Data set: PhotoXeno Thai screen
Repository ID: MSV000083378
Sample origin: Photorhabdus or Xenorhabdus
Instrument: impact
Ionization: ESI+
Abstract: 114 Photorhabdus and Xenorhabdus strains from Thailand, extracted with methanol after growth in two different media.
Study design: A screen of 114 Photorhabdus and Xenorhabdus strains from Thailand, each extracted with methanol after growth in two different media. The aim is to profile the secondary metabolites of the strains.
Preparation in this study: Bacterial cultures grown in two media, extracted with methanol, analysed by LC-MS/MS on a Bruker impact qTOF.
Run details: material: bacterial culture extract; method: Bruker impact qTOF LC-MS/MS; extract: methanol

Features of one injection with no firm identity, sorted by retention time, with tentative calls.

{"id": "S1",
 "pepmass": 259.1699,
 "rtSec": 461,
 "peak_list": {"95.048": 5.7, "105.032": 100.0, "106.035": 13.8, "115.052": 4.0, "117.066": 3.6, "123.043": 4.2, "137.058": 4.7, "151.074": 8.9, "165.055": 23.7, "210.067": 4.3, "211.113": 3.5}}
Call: Tentative composition C17H23O2+. (p = 0.57).
Peaks:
- m/z 151.074 C9H11O2+ (C8H12 lost)
- m/z 137.058 C8H9O2+ (C9H14 lost)
- m/z 123.043 C7H7O2+ (C10H16 lost)
- m/z 105.032 C7H5O+ (C10H18O lost)
- m/z 95.048 C6H7O+ (C11H16O lost)

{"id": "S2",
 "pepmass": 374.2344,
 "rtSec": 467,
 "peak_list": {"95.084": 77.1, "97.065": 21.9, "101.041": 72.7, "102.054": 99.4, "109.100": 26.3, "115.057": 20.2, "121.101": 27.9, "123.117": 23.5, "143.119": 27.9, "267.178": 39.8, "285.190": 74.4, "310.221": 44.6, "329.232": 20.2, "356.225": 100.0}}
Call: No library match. Formula candidates: C19H36NO4S+, score 0.86. If right, neutral C19H35NO4S, [M+H]+. Assuming C19H36NO4S+: main product ions: 356.225 C19H34NO3S+, 310.221 C18H32NOS+, 285.190 C16H29O2S+, 267.178 C16H27OS+, 123.117 C9H15+, 121.101 C9H13+, 115.057 C6H11S+, 109.100 C8H13+, 102.054 C4H8NO2+, 101.041 C5H9S+, 97.065 C6H9O+, 95.084 C7H11+. Mass differences fit H2O to 356.225, CH2O2 + H2O to 310.221.

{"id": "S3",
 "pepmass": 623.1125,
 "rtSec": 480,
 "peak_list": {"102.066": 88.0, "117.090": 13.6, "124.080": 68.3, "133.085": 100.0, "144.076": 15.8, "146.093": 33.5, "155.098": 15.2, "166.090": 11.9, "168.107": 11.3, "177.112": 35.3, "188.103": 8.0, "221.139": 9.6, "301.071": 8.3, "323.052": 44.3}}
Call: The ion is C32H24NaO12+.
